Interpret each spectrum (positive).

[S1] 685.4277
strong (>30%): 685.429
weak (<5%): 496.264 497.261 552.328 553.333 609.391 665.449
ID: Ion formula probably C42H63NaO4P+. Another ion of the same compound would help confirm this. Observed at 10.4 min.

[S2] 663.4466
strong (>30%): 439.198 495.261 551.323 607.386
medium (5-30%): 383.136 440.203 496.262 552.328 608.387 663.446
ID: Likely Tris(2,4-di-tert-butylphenyl)phosphate, CC(C)(C)c1ccc(OP(=O)(Oc2ccc(C(C)(C)C)cc2C(C)(C)C)Oc2ccc(C(C)(C)C)cc2C(C)(C)C)c(C(C)(C)C)c1 (C42H63O4P, [M+H]+). Likely class: Organic phosphoric acids and derivatives. (p = 0.84). Observed at 10.4 min.
Candidates for C42H63O4P [M+H]+, with the chance of each: Tris(2,4-di-tert-butylphenyl)phosphate, CC(C)(C)c1ccc(OP(=O)(Oc2ccc(C(C)(C)C)cc2C(C)(C)C)Oc2ccc(C(C)(C)C)cc2C(C)(C)C)c(C(C)(C)C)c1 84%; not listed 16%
Annotated peaks: 663.446 = C42H64O4P+ precursor; 607.386 = C38H56O4P+ (C4H8 lost); 551.323 = C34H48O4P+; 495.261 = C30H40O4P+; 439.198 = C26H32O4P+; 383.136 = C22H24O4P+

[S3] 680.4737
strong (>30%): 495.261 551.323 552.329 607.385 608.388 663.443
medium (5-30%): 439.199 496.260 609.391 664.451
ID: Ion formula probably C42H67NO4P+. (p = 0.62). Observed at 10.5 min.
Annotated peaks: 664.451 = C41H63NO4P+ (CH4 lost); 607.385 = C38H56O4P+ (C4H11N lost); 552.329 = C33H47NO4P+; 551.323 = C34H48O4P+; 496.260 = C29H39NO4P+; 495.261 = C30H40O4P+; 439.199 = C26H32O4P+

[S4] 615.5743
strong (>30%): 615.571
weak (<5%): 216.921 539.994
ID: The ion is C38H76N2NaO2+. Another ion of the same compound would help confirm this. Observed at 10.6 min.

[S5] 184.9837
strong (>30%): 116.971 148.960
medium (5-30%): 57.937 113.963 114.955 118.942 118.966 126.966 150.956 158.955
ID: Reads as inorganic or metal-containing ion. (p = 0.80). Observed at 12.2 min.

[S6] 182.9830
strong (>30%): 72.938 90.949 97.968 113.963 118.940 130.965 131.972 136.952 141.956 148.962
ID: Reads as inorganic or metal-containing ion. (p = 0.80). Observed at 12.3 min.

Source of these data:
Species: Homo sapiens
Mass spectrometer: impact
Clinical group: inflammatory bowel disease
Material: intestinal biopsy
Keywords: IBD, Biopsy, GNPS, metabolomics
